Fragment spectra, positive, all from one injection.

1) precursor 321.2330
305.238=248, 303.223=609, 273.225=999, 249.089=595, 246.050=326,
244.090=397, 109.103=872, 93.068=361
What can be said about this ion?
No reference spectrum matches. Ranked ion formulas (unconfirmed): C14H33N4O2S+ 0.10. Losses from the precursor: H2O to 303.223. Fragments with one fitting formula: 109.103 C8H13+. Eluted at 6.8 min.

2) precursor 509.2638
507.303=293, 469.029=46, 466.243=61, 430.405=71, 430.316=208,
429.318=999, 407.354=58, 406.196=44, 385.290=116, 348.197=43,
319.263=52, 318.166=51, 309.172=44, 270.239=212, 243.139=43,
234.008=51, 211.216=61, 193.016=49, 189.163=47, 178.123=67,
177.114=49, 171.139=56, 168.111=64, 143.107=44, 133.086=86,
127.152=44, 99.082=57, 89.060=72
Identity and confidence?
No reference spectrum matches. No formula scored well. Fragments with one fitting formula: 99.082 C6H11O+, 89.060 C4H9O2+. Eluted at 5.9 min.

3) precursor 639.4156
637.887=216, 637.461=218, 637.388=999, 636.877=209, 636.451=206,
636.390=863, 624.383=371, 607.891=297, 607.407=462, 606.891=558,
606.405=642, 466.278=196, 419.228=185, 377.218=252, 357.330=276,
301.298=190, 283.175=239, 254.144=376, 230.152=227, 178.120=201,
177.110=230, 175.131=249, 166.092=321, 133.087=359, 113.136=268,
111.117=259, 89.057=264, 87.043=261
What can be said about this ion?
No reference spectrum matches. No formula scored well. Fragments with one fitting formula: 111.117 C8H15+, 87.043 C4H7O2+. Eluted at 7.6 min.

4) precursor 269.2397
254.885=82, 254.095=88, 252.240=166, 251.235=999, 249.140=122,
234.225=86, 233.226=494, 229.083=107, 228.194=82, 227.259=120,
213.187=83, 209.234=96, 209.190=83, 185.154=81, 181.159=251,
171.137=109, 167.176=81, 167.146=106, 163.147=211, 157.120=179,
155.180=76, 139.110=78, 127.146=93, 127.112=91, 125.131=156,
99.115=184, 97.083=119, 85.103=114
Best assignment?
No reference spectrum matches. No formula scored well. Eluted at 7.5 min.

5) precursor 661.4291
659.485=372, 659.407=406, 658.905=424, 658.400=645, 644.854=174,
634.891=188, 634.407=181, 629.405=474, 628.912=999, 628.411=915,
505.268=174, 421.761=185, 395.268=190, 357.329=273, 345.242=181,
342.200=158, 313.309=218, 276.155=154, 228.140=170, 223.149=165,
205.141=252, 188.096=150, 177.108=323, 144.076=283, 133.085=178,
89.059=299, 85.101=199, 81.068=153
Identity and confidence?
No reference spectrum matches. No formula scored well. Losses from the precursor: CH4O to 629.405. Fragments with one fitting formula: 89.059 C4H9O2+, 85.101 C6H13+. Often a marker: 89.059 (polyethylene glycol unit); isomers are possible. Eluted at 7.6 min.

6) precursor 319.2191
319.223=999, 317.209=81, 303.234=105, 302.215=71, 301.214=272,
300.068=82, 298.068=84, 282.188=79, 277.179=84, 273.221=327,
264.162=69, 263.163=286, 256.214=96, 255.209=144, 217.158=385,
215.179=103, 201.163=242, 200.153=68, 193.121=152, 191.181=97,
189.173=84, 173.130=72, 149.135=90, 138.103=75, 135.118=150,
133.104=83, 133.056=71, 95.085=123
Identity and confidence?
Ion formula probably C20H29O3+. What was isolated is the M+2 isotope of that ion. Eluted at 6.1 min.

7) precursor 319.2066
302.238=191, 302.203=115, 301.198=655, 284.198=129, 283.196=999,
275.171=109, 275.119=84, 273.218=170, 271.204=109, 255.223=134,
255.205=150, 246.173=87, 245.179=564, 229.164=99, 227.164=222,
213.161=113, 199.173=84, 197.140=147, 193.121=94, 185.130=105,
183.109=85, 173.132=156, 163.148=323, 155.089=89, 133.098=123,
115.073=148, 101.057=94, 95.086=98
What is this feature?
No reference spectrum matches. No formula scored well. Losses from the precursor: H2O to 301.198, CH4S to 271.204. Fragments with one fitting formula: 95.086 C7H11+. Eluted at 4.3 min.

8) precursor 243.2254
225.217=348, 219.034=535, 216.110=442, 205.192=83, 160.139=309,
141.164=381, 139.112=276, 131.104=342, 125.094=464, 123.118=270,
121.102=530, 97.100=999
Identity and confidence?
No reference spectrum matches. No formula scored well. Losses from the precursor: H2O to 225.217. Eluted at 7.3 min.

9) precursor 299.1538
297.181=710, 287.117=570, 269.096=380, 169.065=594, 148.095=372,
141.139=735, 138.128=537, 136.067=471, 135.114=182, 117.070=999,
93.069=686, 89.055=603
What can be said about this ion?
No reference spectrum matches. No formula scored well. Fragments with one fitting formula: 148.095 C6H14NO3+, 141.139 C8H17N2+, 138.128 C9H16N+. Eluted at 4.3 min.

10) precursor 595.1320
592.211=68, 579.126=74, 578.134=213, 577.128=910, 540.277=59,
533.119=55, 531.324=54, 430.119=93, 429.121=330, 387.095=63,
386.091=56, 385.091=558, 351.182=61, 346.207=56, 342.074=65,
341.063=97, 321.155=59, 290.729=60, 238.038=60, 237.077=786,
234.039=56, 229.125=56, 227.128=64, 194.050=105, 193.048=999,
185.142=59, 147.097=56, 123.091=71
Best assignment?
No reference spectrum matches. Ranked ion formulas (unconfirmed): C30H24N2NaO10+ 0.10. Eluted at 5.1 min.

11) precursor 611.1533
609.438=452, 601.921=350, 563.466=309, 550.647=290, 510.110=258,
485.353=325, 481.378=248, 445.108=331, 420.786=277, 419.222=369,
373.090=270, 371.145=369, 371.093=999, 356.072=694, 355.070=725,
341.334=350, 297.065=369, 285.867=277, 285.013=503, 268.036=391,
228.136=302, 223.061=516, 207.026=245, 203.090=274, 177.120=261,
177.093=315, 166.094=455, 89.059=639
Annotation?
Ion formula probably C27H31O16+. This ion alone may not settle the call. Eluted at 8.2 min.
Peaks:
  m/z 445.108 C22H21O10+
  m/z 373.090 C19H17O8+
  m/z 371.145 C21H23O6+
  m/z 371.093 C16H19O10+
  m/z 355.070 C8H19O15+
  m/z 223.061 C11H11O5+
  m/z 207.026 C10H7O5+
  m/z 203.090 C9H15O5+
  m/z 89.059 C4H9O2+

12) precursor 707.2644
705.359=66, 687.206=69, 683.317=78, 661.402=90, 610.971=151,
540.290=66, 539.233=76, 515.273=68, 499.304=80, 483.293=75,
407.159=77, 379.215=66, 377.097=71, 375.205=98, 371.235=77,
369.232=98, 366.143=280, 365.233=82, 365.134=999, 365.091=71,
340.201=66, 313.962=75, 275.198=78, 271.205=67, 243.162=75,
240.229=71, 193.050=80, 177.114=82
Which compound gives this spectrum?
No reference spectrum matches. No formula scored well. Eluted at 5.5 min.

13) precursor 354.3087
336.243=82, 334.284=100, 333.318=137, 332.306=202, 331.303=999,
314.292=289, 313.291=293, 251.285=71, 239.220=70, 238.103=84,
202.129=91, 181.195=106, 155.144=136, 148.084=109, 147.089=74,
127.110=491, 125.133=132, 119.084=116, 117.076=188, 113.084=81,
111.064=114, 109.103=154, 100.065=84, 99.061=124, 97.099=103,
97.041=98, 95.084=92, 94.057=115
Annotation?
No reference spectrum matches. No formula scored well. Fragments with one fitting formula: 125.133 C9H17+, 109.103 C8H13+, 97.099 C7H13+, 97.041 C4H5N2O+. Eluted at 7.6 min.

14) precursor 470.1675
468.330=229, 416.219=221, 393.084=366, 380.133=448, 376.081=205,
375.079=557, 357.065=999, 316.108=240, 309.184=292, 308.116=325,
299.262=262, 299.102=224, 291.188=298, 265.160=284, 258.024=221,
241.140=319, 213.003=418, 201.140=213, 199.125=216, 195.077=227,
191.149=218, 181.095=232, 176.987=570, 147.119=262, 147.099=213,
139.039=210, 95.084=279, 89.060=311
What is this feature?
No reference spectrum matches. No formula scored well. Losses from the precursor: C6H10O5 to 308.116. Fragments with one fitting formula: 89.060 C4H9O2+. Often a marker: 89.060 (polyethylene glycol unit); isomers are possible. Eluted at 4.2 min.

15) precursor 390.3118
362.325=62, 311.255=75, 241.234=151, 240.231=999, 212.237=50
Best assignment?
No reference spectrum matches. Ranked ion formulas (unconfirmed): C23H40N3O2+ 0.28. Eluted at 6.0 min.

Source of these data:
Sample origin: Homo sapiens
MS platform: maXis
Preparation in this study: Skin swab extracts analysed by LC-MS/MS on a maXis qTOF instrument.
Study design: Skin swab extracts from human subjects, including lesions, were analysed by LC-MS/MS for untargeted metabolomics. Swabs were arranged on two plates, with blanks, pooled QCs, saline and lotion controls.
Material: skin swab extract
Title: skin swabs
